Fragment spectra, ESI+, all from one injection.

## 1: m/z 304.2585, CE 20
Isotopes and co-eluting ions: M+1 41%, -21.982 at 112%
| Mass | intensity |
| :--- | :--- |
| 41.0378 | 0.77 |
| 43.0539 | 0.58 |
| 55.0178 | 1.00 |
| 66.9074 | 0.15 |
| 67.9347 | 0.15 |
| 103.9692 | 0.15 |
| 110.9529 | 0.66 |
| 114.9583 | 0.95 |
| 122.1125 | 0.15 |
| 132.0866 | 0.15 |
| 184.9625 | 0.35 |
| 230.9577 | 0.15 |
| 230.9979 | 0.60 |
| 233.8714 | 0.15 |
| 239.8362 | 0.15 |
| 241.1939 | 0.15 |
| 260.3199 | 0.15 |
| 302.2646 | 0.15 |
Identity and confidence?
Best ion formula, uncertain: C18H35NNaO+. Another ion of the same compound would help confirm this. Some main peaks are unassigned, so the spectrum may be mixed. Eluted at 1579 s.

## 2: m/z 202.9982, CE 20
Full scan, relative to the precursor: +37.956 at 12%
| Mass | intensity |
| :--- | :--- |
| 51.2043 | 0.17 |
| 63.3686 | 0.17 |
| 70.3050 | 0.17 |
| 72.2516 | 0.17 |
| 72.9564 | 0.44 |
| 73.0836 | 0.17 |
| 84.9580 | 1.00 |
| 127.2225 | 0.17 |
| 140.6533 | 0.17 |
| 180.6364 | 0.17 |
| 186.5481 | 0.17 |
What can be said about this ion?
Reads as inorganic or metal-containing ion. This scan alone may not settle the call. Eluted at 1579 s.

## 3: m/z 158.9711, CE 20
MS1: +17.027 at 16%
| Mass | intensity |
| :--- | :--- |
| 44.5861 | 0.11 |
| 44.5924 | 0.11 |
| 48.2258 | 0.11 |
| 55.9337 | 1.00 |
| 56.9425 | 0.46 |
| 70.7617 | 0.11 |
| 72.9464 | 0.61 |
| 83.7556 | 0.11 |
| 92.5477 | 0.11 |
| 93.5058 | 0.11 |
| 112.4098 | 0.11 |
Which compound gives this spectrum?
Reads as inorganic or metal-containing ion. Eluted at 1580 s.

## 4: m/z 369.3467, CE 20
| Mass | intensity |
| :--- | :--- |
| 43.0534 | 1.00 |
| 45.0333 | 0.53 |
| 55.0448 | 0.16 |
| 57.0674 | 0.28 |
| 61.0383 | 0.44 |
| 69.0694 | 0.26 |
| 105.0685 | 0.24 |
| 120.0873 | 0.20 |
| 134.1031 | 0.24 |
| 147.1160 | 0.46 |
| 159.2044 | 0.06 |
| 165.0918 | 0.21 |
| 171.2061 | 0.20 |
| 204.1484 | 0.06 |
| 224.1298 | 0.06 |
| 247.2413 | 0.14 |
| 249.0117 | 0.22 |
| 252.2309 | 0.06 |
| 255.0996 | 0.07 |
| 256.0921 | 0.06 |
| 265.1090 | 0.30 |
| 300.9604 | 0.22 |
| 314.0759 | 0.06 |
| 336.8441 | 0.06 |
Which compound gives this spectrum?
Low-mass fragments fit 69.0694 C5H9+, 45.0333 C2H5O+, 43.0534 C3H7+. Tentative formulas, best first: C22H45N2O2+ 0.38. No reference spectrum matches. Eluted at 1580 s.

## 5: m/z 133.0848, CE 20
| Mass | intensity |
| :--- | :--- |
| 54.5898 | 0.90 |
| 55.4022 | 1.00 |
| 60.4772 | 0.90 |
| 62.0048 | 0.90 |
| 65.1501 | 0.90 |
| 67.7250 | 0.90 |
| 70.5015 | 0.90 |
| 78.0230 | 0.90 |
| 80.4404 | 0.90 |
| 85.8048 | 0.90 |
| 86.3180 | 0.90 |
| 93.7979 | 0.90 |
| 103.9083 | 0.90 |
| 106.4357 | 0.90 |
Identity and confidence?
Best ion formula, uncertain: C6H13O3+. Some main peaks are unassigned, so the spectrum may be mixed. Eluted at 1580 s.

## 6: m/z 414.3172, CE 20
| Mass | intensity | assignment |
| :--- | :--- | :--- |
| 45.0330 | 1.00 | C2H5O+ |
| 47.9119 | 0.07 |  |
| 61.0372 | 0.37 |  |
| 89.0580 | 0.15 |  |
| 93.9440 | 0.07 |  |
| 133.0839 | 0.34 |  |
| 163.0369 | 0.27 | C9H7O3+ |
| 195.0098 | 0.07 |  |
| 219.1319 | 0.07 |  |
| 225.1852 | 0.07 | C14H25O2+ (loss of C9H19NO3) |
| 227.1250 | 0.44 | C12H19O4+ (loss of C11H25NO) |
| 239.8508 | 0.07 |  |
| 271.1494 | 0.84 | C14H23O5+ (loss of C9H21N) |
| 289.9268 | 0.23 |  |
| 326.9485 | 0.07 |  |
| 354.0010 | 0.16 |  |
| 366.7232 | 0.07 |  |
| 373.1258 | 0.07 |  |
| 412.7942 | 0.07 |  |
Identity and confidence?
Best ion formula, uncertain: C23H44NO5+. Another ion of the same compound would help confirm this. The spectrum may be mixed. Eluted at 1580 s.

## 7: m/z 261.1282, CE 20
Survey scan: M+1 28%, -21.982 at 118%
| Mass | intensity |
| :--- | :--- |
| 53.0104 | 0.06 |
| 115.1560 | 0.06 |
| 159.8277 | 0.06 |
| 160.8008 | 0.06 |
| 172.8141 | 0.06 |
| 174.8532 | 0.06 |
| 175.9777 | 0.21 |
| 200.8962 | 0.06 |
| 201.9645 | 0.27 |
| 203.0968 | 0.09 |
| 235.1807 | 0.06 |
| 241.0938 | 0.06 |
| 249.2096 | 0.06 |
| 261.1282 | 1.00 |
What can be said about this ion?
The ion is C10H22NaO6+. Another ion of the same compound would help confirm this. Eluted at 1581 s.

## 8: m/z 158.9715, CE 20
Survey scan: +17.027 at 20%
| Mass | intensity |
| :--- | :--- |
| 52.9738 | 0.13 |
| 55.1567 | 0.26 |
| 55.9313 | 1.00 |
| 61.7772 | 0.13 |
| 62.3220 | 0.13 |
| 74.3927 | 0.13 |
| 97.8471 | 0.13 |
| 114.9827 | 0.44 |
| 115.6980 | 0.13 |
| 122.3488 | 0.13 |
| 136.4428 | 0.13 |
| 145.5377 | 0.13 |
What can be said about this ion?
Reads as inorganic or metal-containing ion. This scan alone may not settle the call. Eluted at 1582 s.

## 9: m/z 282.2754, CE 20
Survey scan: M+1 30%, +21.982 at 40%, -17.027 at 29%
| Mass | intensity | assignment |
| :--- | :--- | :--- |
| 43.0165 | 0.54 | C2H3O+ |
| 44.0120 | 0.33 | CH2NO+ |
| 45.0339 | 1.00 | C2H5O+ |
| 55.0539 | 0.38 | C4H7+ |
| 56.9408 | 0.38 |  |
| 57.0692 | 0.49 | C4H9+ |
| 69.0680 | 0.22 | C5H9+ |
| 72.9348 | 0.26 |  |
| 83.8736 | 0.05 |  |
| 115.9805 | 0.05 |  |
| 132.9024 | 0.20 |  |
| 140.0835 | 0.05 |  |
| 144.8649 | 0.20 |  |
| 193.1929 | 0.36 | C14H25+ (loss of C4H11NO) |
| 195.0405 | 0.05 |  |
| 200.1817 | 0.05 |  |
| 209.1843 | 0.31 |  |
Best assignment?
Best ion formula, uncertain: C18H36NO+. This scan alone may not settle the call. Eluted at 1583 s.

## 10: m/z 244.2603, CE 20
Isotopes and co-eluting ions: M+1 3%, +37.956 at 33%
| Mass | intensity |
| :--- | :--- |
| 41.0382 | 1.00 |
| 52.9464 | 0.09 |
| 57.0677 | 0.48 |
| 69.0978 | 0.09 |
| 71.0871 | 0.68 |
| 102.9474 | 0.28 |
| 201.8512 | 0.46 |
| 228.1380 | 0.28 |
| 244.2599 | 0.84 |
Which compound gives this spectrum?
Best ion formula, uncertain: C15H34NO+. This scan alone may not settle the call. Eluted at 1583 s.

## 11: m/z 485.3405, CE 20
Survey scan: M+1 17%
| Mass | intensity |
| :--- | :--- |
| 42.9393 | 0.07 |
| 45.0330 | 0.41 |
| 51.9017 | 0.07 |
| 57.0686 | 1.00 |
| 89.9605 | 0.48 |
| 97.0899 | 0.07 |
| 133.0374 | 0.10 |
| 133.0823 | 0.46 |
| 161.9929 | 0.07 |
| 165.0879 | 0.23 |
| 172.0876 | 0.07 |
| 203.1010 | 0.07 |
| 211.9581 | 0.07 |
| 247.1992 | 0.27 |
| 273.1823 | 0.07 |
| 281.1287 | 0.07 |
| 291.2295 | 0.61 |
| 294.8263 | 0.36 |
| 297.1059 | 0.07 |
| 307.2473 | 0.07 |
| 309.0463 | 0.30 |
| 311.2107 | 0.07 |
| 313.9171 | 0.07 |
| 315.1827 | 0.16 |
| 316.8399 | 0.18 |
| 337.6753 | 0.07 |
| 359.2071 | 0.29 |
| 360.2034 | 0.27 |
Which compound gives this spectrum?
Low-mass fragments fit 57.0686 C4H9+, 45.0330 C2H5O+. Formula: undetermined. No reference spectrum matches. Eluted at 1584 s.

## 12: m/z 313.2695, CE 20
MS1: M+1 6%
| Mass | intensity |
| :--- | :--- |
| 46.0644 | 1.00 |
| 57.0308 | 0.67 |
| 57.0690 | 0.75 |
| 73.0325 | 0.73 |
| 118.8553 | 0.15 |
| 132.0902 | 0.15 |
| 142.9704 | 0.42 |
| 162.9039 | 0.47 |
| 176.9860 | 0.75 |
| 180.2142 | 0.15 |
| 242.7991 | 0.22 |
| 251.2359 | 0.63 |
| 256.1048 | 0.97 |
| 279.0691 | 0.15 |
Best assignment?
The ion is C19H37O3+. This scan alone may not settle the call. Some main peaks are unassigned, so the spectrum may be mixed. Eluted at 1584 s.

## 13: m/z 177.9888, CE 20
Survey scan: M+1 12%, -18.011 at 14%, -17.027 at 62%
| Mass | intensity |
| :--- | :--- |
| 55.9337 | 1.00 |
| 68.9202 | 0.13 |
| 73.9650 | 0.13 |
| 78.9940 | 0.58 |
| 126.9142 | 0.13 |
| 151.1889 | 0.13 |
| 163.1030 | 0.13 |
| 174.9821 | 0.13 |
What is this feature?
Reads as inorganic or metal-containing ion. Eluted at 1584 s.

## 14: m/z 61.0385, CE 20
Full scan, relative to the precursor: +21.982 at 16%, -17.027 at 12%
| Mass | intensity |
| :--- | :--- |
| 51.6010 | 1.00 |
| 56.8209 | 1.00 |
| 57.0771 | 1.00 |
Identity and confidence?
The ion is CH5N2O+. This scan alone may not settle the call. Some main peaks are unassigned, so the spectrum may be mixed. Eluted at 1585 s.

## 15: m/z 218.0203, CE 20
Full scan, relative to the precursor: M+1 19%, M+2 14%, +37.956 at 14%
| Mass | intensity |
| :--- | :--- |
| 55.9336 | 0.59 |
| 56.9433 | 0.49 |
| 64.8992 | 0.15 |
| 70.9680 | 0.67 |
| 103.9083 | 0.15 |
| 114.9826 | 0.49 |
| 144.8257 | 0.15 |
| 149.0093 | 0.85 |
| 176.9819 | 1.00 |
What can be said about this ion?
Reads as inorganic or metal-containing ion. Eluted at 1586 s.

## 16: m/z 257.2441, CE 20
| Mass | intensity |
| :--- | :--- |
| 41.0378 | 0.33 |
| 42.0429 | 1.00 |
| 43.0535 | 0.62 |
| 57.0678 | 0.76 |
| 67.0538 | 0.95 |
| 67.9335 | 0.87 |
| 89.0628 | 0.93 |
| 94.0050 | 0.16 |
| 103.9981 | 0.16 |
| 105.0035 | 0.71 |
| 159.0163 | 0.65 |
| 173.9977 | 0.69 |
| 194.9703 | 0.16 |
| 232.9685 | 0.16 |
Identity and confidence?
Low-mass fragments fit 57.0678 C4H9+, 43.0535 C3H7+, 41.0378 C3H5+. Formula: undetermined. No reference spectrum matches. The spectrum may be mixed. Eluted at 1586 s.

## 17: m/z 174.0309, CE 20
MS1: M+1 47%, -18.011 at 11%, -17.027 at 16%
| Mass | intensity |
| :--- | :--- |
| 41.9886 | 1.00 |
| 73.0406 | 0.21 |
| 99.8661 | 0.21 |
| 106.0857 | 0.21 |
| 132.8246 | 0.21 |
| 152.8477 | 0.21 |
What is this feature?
Mass differences fit C5H8O4 to 41.9886. Formula: undetermined. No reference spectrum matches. Eluted at 1587 s.

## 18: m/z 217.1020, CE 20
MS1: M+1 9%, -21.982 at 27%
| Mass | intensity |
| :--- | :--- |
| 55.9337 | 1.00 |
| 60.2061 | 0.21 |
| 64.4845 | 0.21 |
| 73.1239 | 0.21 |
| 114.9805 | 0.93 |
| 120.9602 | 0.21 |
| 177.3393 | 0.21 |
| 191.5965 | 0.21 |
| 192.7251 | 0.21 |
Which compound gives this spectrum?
Reads as inorganic or metal-containing ion. This scan alone may not settle the call. Eluted at 1588 s.

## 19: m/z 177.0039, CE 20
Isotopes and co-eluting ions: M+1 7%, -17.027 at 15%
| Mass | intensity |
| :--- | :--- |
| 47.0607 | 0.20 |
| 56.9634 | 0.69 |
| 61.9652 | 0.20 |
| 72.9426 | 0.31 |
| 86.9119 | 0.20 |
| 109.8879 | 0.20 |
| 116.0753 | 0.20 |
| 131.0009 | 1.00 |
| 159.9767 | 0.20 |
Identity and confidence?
Reads as inorganic or metal-containing ion. Eluted at 1588 s.

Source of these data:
Species: Homo sapiens
Mass spectrometer: Bruker TIMS tof MS
Material: urine
Extract: FASP filtrate
Sample metadata: sample source: Urine; chromatography: Reversed phase; Bruker Intensity Solo 1.8 C18-2 (2.1 × 100 mm 1.8 μm 90 Å)
Dataset: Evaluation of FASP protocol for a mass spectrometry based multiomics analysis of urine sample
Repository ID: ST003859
